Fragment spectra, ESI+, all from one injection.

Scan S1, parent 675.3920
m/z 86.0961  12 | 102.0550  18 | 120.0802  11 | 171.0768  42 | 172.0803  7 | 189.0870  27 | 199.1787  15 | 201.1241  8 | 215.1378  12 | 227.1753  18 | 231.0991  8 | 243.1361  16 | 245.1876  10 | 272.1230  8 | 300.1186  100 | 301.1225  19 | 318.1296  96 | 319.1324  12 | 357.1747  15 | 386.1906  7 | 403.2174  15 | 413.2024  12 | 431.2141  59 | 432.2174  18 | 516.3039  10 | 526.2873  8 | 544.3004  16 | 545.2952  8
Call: C30H55N6O11+; most likely C30H54N6O11 as [M+H]+. No structure assigned. Likely class: Carboxylic acids and derivatives. This scan alone may not settle the call. Confidence 0.83. Eluted at 253 s.
Annotated peaks: 86.0961 C5H12N+; 102.0550 C4H8NO2+; 120.0802 C8H10N+; 171.0768 C7H11N2O3+; 189.0870 C7H13N2O4+; 201.1241 C9H17N2O3+; 227.1753 C12H23N2O2+; 243.1361 C12H15N6+; 245.1876 C12H25N2O3+; 300.1186 C12H18N3O6+; 431.2141 C18H31N4O8+; 526.2873 C24H40N5O8+

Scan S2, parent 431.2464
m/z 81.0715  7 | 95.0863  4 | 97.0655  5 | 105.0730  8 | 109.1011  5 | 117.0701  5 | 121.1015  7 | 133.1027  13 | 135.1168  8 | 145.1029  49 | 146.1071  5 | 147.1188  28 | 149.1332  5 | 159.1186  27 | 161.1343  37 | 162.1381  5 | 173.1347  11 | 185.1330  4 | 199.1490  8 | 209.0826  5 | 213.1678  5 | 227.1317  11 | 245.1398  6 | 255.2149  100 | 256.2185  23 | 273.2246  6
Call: Losses from the precursor: C6H8O6 to 255.2149. By mass alone: 135.1168 C10H15+, 121.1015 C9H13+, 117.0701 C9H9+, 109.1011 C8H13+, 97.0655 C6H9O+. No confident formula. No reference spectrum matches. Eluted at 319 s.

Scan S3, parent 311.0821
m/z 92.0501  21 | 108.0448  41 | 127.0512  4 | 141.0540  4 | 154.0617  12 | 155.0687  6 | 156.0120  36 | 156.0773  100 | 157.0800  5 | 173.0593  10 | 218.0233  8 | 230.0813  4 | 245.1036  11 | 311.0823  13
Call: Likely Sulfadimethoxine, COc1cc(NS(=O)(=O)c2ccc(N)cc2)nc(OC)n1 (C12H14N4O4S, [M+H]+). Confidence 0.79. Eluted at 260 s.
Structure candidates for C12H14N4O4S [M+H]+, most likely first: Sulfadimethoxine, COc1cc(NS(=O)(=O)c2ccc(N)cc2)nc(OC)n1: 0.79; sulphamoprine, COc1cc(OC)nc(NS(=O)(=O)c2ccc(N)cc2)n1: 0.09; Sulfadoxine, COc1ncnc(NS(=O)(=O)c2ccc(N)cc2)c1OC: 0.05; not listed: 0.07
Annotated peaks: 92.0501 C6H6N+ (*c1ccc(N)cc1); 108.0448 C6H6NO+; 127.0512 C5H7N2O2+; 141.0540 C7H9O3+; 154.0617 C6H8N3O2+ (*Nc1cc(OC)nc(OC)n1); 156.0120 C6H6NO2S+ (*S(=O)(=O)c1ccc(N)cc1); 156.0773 C6H10N3O2+ (*Nc1cc(OC)nc(OC)n1); 218.0233 C6H8N3O4S+ (*S(=O)(=O)Nc1cc(OC)nc(OC)n1); 245.1036 C12H13N4O2+ (H2O2S lost); 311.0823 precursor

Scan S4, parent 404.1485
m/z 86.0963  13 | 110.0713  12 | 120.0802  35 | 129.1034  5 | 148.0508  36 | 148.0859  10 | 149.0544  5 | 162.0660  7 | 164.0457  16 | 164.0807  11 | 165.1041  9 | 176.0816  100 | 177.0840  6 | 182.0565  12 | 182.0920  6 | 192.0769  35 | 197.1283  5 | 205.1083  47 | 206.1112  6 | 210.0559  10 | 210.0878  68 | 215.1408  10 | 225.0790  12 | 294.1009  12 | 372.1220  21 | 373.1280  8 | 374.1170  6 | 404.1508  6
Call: Losses from the precursor: CH4O to 372.1220. By mass alone: 120.0802 C8H10N+, 86.0963 C5H12N+. Commonly read as 120.0802 (phenylalanine immonium), though other structures fit. Tentative formulas, best first: C16H26N3O7S+, score 0.31. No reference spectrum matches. Eluted at 226 s.

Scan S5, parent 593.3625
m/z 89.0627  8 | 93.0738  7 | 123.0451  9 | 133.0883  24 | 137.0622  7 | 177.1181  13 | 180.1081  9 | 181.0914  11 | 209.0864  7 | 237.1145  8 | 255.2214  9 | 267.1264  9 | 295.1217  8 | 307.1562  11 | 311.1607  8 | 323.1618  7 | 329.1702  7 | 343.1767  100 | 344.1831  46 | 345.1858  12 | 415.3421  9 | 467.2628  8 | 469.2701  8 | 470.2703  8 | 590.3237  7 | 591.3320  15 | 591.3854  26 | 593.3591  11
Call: By mass alone: 123.0451 C7H7O2+. No confident formula. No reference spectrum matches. Eluted at 275 s.

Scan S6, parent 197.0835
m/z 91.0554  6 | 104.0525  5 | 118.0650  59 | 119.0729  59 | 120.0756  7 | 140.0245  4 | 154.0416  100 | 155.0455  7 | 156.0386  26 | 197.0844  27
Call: Likely 1-(3-Chlorophenyl)piperazine, Clc1cccc(N2CCNCC2)c1 (C10H13ClN2, [M+H]+). Likely class: Diazinanes. Confidence 0.79. Eluted at 207 s.
Structure candidates for C10H13ClN2 [M+H]+, most likely first: 1-(3-Chlorophenyl)piperazine, Clc1cccc(N2CCNCC2)c1: 0.79; not listed: 0.21
Annotated peaks: 118.0650 C8H8N+ (C2H6ClN lost); 119.0729 C8H9N+•; 154.0416 C8H9ClN+ (C2H5N lost); 197.0844 precursor

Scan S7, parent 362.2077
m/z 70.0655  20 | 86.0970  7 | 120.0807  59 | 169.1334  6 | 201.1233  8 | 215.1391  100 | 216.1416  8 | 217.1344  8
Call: By mass alone: 120.0807 C8H10N+, 86.0970 C5H12N+, 70.0655 C4H8N+. Commonly read as 120.0807 (phenylalanine immonium), 70.0655 (proline immonium), though other structures fit. Tentative formulas, best first: C19H28N3O4+, score 0.29. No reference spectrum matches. Eluted at 212 s.

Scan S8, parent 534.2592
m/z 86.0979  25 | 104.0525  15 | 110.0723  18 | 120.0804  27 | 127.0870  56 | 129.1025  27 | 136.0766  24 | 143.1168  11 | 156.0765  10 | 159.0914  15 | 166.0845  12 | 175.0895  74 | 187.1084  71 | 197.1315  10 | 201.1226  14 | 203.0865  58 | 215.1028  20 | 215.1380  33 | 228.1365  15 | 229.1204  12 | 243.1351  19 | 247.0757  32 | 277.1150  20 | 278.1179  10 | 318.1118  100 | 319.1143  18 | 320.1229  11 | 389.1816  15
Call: By mass alone: 159.0914 C10H11N2+, 136.0766 C8H10NO+, 127.0870 C6H11N2O+, 120.0804 C8H10N+. Commonly read as 136.0766 (tyrosine immonium), 120.0804 (phenylalanine immonium), though other structures fit. No confident formula. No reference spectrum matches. Eluted at 207 s.

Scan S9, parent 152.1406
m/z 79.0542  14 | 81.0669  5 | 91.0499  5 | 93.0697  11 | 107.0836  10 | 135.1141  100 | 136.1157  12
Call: Losses from the precursor: NH3 to 135.1141, C2H7N to 107.0836. Tentative formulas, best first: C8H19NNa+, score 0.16. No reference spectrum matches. Eluted at 357 s.

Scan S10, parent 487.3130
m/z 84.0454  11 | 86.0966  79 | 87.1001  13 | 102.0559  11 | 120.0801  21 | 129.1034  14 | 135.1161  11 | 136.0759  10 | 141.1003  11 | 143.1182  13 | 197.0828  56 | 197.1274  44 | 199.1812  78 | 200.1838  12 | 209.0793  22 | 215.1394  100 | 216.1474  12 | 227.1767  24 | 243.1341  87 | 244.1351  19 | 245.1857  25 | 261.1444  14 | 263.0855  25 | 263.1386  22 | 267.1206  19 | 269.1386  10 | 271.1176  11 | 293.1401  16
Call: C23H43N4O7+; most likely C23H42N4O7 as [M+H]+. No structure assigned. Confidence 0.88. Eluted at 245 s.
Annotated peaks: 84.0454 C4H6NO+; 86.0966 C5H12N+; 102.0559 C4H8NO2+; 120.0801 C8H10N+; 129.1034 C6H13N2O+; 135.1161 C10H15+; 136.0759 C8H10NO+; 143.1182 C7H15N2O+; 197.0828 C11H9N4+; 197.1274 C10H17N2O2+; 199.1812 C11H23N2O+; 209.0793 C9H11N3O3+•; 215.1394 C10H19N2O3+; 227.1767 C12H23N2O2+; 243.1341 C11H19N2O4+; 245.1857 C12H25N2O3+; 261.1444 C11H21N2O5+; 263.0855 C21H11+; 263.1386 C14H19N2O3+; 269.1386 C14H21O5+; 271.1176 C13H19O6+

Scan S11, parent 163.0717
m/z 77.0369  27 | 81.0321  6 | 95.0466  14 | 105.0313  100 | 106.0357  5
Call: No confident formula. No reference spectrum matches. Eluted at 299 s.

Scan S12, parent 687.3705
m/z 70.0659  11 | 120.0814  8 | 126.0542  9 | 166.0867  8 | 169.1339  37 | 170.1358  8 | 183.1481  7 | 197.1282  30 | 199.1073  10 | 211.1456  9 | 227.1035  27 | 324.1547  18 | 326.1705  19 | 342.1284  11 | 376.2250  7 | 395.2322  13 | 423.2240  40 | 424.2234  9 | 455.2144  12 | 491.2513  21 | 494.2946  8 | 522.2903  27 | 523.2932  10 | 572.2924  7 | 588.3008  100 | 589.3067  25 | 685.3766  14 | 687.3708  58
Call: By mass alone: 120.0814 C8H10N+, 70.0659 C4H8N+. No confident formula. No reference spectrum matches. Eluted at 235 s.

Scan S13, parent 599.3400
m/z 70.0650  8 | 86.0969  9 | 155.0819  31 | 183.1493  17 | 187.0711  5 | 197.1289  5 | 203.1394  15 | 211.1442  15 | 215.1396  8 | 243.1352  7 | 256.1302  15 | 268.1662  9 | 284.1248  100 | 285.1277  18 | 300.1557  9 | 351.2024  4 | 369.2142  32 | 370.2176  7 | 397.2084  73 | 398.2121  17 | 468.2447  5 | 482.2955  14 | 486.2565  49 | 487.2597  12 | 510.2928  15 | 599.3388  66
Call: C27H47N6O9+; most likely C27H46N6O9 as [M+H]+. No structure assigned. Confidence 0.80. Eluted at 215 s.
Annotated peaks: 70.0650 C4H8N+; 86.0969 C5H12N+; 155.0819 C7H11N2O2+; 183.1493 C10H19N2O+; 187.0711 C7H11N2O4+; 197.1289 C10H17N2O2+; 203.1394 C9H19N2O3+; 211.1442 C11H19N2O2+; 215.1396 C10H19N2O3+; 256.1302 C11H18N3O4+; 268.1662 C13H22N3O3+; 284.1248 C12H18N3O5+; 300.1557 C13H22N3O5+; 397.2084 C18H29N4O6+; 468.2447 C21H34N5O7+; 482.2955 C23H40N5O6+; 486.2565 C21H36N5O8+; 510.2928 C24H40N5O7+ (C3H7NO2 lost); 599.3388 precursor

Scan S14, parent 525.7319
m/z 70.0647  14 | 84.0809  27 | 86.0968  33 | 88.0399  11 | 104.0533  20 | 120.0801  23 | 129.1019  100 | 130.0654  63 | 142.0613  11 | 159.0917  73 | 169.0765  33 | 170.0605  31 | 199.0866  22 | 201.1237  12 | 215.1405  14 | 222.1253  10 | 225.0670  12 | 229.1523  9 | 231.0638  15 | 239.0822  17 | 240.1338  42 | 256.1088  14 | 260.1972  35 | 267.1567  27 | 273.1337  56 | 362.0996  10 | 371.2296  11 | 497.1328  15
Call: By mass alone: 159.0917 C10H11N2+, 130.0654 C9H8N+, 88.0399 C3H6NO2+, 86.0968 C5H12N+, 84.0809 C5H10N+, 70.0647 C4H8N+. Commonly read as 159.0917 (tryptophan immonium), 130.0654 (indole methylene), 86.0968 (leucine or isoleucine immonium), though other structures fit. No confident formula. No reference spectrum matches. Eluted at 232 s.

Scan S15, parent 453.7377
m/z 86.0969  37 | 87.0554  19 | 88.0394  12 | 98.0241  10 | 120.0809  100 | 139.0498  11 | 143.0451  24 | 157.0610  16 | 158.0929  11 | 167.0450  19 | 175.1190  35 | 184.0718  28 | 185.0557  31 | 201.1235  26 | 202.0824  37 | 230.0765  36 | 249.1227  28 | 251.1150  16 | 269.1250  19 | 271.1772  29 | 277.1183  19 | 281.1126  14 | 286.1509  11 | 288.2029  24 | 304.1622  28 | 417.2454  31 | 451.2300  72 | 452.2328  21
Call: By mass alone: 139.0498 C6H7N2O2+, 120.0809 C8H10N+, 98.0241 C4H4NO2+, 88.0394 C3H6NO2+, 87.0554 C3H7N2O+, 86.0969 C5H12N+. Commonly read as 120.0809 (phenylalanine immonium), though other structures fit. No confident formula. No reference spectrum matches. Eluted at 237 s.

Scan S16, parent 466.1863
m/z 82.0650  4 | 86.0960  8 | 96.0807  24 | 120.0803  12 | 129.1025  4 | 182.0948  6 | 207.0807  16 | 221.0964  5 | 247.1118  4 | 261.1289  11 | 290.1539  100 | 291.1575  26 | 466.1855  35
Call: Losses from the precursor: C6H8O6 to 290.1539. By mass alone: 120.0803 C8H10N+, 96.0807 C6H10N+, 86.0960 C5H12N+. No confident formula. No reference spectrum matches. Eluted at 226 s.

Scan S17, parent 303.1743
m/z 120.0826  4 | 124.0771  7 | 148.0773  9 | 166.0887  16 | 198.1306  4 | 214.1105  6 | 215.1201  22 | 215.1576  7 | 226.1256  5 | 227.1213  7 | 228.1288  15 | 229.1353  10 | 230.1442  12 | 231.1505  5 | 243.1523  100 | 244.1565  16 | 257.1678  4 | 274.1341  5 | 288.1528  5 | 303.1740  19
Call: Losses from the precursor: C2H4O2 to 243.1523. Tentative formulas, best first: C14H27N2O3S+, score 0.44. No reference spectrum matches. Eluted at 317 s.

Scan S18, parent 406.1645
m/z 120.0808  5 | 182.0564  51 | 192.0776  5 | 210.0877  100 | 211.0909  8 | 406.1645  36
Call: Tentative composition C19H25ClN5O3+. Confidence 0.57. Eluted at 219 s.
Annotated peaks: 120.0808 C8H10N+; 182.0564 C7H8N3O3+; 210.0877 C9H12N3O3+; 406.1645 precursor

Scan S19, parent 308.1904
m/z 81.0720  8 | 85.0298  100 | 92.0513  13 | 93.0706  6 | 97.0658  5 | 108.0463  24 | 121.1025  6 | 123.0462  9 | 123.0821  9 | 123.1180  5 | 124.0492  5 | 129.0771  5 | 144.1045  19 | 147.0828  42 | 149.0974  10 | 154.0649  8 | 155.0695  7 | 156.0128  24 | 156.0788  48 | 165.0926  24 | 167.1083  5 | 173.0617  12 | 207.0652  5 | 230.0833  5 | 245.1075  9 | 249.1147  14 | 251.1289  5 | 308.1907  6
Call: By mass alone: 97.0658 C6H9O+, 93.0706 C7H9+. No confident formula. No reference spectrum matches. Eluted at 266 s.

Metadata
Sample origin: Homo sapiens
MS platform: maXis
Method: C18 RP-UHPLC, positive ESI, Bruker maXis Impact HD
Material: feces (swab extract)
Extract: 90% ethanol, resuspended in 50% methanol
Study: feeding study
Keywords: human, fecal, swab wash test
